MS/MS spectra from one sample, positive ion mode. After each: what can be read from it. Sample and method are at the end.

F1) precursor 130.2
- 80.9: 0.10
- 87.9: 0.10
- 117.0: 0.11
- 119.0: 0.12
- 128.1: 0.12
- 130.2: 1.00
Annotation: Best ion formula, uncertain: C8H20N+. It comes off at 355 s.

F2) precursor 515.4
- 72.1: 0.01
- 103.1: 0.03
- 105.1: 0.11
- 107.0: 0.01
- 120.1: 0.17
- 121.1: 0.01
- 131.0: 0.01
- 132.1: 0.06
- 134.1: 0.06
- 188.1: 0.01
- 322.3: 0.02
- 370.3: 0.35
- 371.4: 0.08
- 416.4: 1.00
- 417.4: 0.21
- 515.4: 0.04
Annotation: Best ion formula, uncertain: C32H55N2O3+. (p = 0.69). It comes off at 324 s.
Structure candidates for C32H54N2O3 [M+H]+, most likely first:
- CCCCCCCCC=CCCCCCCCCN(C(=O)C(N)C(C)C)C(Cc1ccccc1)C(=O)O (in silico) 0.06
- CCCCCCCCC=CCCCCCCCCNC(Cc1ccccc1)C(=O)NC(C(=O)O)C(C)C (in silico) 0.04
- something else 0.90

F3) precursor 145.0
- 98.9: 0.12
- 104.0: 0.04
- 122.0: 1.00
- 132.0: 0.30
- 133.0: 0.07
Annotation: Likely inorganic or metal-containing ion. (p = 0.80). It comes off at 412 s.

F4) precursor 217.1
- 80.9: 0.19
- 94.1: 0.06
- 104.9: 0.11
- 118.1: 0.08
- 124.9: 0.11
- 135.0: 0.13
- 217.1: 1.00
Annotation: Likely inorganic or metal-containing ion. This scan alone may not settle the call. (p = 0.78). It comes off at 356 s.

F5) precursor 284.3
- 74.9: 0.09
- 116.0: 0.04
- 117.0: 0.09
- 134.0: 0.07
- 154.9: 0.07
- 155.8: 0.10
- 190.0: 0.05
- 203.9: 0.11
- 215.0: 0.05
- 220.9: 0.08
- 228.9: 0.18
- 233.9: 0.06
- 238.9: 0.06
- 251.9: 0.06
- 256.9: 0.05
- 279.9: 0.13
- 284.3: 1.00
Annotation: Best ion formula, uncertain: C18H38NO+. This scan alone may not settle the call. It comes off at 317 s.

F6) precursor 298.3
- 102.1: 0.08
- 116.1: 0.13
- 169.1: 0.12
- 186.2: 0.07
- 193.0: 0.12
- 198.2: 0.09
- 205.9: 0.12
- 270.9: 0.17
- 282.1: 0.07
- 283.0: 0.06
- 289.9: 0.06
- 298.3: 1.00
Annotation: Best ion formula, uncertain: C19H40NO+. This scan alone may not settle the call. It comes off at 303 s.

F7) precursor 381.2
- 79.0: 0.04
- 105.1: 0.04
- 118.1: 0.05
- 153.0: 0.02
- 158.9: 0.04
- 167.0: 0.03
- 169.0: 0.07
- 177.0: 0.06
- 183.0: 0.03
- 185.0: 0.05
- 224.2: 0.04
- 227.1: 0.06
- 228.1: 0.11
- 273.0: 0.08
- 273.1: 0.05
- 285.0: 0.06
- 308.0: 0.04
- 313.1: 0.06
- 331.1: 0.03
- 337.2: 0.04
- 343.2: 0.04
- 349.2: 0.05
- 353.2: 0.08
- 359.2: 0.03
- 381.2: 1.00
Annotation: Best ion formula, uncertain: C21H26NaO5+. Another ion of the same compound would help confirm this. It comes off at 231 s.

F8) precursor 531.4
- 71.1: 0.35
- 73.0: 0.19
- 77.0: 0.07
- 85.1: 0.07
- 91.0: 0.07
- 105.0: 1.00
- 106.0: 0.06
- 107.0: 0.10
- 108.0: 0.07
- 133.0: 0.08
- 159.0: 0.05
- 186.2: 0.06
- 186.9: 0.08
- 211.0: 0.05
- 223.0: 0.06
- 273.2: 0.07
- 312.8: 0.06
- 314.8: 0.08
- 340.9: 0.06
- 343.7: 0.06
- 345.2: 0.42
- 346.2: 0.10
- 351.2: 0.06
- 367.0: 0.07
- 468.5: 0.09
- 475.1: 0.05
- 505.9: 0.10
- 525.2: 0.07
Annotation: Composition C30H59O5S+; not identified further. (p = 0.97). It comes off at 350 s.
Structure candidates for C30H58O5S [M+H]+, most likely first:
- Didodecyl 3,3'-sulphinylbispropionate, CCCCCCCCCCCCOC(=O)CC[S+]([O-])CCC(=O)OCCCCCCCCCCCC 0.30
- something else 0.70

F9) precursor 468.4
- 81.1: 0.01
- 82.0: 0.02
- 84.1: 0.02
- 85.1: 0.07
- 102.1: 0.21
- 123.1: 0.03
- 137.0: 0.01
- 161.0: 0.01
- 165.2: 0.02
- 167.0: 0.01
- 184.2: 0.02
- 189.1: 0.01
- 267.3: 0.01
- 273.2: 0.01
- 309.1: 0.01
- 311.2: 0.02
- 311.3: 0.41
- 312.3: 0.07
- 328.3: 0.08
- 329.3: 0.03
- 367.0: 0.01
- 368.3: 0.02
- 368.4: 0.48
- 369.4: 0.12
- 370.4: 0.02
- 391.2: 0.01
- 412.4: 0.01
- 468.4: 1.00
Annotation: Tentatively CCCCCCCCCCCCCCCCCC(=O)OCCN1C(C)(C)CC(O)CC1(C)C or a related isomer (C29H57NO3, [M+H]+). (p = 0.68). It comes off at 259 s.
Structure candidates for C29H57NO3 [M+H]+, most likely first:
- CCCCCCCCCCCCCCCCCC(=O)OCCN1C(C)(C)CC(O)CC1(C)C 0.68
- something else 0.32

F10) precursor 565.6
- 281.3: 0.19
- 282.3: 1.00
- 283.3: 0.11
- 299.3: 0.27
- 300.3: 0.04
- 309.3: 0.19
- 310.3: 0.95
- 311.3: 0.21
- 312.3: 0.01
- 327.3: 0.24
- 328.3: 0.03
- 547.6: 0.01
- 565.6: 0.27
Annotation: Tentatively N-[2-(hexadecanoylamino)ethyl]octadecanamide, CCCCCCCCCCCCCCCCCC(=O)NCCNC(=O)CCCCCCCCCCCCCCC or a related isomer (C36H72N2O2, [M+H]+). This scan alone may not settle the call. (p = 0.57). It comes off at 340 s.
Structure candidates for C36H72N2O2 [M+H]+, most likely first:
- N-[2-(hexadecanoylamino)ethyl]octadecanamide, CCCCCCCCCCCCCCCCCC(=O)NCCNC(=O)CCCCCCCCCCCCCCC 0.57
- something else 0.43

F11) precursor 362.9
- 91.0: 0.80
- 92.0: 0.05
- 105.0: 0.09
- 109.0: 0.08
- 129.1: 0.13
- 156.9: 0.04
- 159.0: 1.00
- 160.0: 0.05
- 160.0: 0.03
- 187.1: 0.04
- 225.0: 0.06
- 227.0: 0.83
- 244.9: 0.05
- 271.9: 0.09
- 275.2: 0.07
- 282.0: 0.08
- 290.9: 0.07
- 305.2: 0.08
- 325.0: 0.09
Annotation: Likely inorganic or metal-containing ion. (p = 0.80). It comes off at 440 s.

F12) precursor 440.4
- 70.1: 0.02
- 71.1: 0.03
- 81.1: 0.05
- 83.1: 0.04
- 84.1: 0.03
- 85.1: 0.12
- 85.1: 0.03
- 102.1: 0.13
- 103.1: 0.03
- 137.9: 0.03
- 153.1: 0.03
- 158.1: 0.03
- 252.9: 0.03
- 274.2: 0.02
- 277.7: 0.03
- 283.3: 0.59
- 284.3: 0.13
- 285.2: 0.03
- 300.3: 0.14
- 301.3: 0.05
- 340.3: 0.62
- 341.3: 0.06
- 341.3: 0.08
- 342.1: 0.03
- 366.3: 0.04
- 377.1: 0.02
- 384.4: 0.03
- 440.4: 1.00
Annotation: Likely formula C27H53NO3 ([M+H]+, ion C27H54NO3+). Likely class: Fatty Acyls. (p = 0.89). It comes off at 244 s.
Structure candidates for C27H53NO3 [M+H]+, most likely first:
- CCCCCCCCCCCCCCCC(=O)OCCN1C(C)(C)CC(O)CC1(C)C (in silico) 0.21
- something else 0.79

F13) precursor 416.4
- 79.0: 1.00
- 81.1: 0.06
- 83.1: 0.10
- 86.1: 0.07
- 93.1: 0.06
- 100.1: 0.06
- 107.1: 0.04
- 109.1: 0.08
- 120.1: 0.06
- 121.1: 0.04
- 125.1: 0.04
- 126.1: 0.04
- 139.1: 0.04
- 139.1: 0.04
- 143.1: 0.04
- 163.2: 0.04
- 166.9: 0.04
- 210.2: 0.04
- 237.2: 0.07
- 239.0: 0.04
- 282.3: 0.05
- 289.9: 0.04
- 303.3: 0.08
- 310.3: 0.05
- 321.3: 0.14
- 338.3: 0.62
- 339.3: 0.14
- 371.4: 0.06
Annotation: Best ion formula, uncertain: C27H46NO2+. This scan alone may not settle the call. It comes off at 318 s.

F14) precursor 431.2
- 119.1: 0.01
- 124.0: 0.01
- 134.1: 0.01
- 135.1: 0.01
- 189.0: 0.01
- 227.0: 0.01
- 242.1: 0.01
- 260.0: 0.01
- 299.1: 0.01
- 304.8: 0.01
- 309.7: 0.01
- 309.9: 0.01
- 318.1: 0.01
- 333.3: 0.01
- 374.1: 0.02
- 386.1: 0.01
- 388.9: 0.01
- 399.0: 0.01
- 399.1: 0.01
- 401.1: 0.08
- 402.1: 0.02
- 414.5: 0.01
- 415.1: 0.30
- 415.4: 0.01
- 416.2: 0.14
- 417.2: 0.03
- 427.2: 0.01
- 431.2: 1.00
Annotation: [M+H]+ of C26H26N2O2S; best candidate, uncertain: CC(C)(C)c1ccc2oc(-c3ccc(-c4nc5cc(C(C)(C)C)ccc5o4)s3)nc2c1. (p = 0.56). It comes off at 317 s.
Structure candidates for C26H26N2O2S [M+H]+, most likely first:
- CC(C)(C)c1ccc2oc(-c3ccc(-c4nc5cc(C(C)(C)C)ccc5o4)s3)nc2c1 0.56
- CC1(C)CCN2CCC(C)(C)c3c2c1cc1cc(-c2nc4ccccc4s2)c(=O)oc31 0.05
- something else 0.39

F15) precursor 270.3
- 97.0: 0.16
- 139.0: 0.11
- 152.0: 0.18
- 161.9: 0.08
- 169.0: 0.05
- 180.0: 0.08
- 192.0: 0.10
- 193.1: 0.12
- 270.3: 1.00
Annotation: Best ion formula, uncertain: C18H40N+. This scan alone may not settle the call. It comes off at 246 s.

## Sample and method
MS platform: Maxis II HD Bruker q-TOF
Study design: A library of pure natural product standards isolated from various species was analyzed by untargeted LC-MS/MS in positive ion mode to build spectral libraries. of 96-well plates were pooled by column, and blank runs are included.
Run type: standard
Data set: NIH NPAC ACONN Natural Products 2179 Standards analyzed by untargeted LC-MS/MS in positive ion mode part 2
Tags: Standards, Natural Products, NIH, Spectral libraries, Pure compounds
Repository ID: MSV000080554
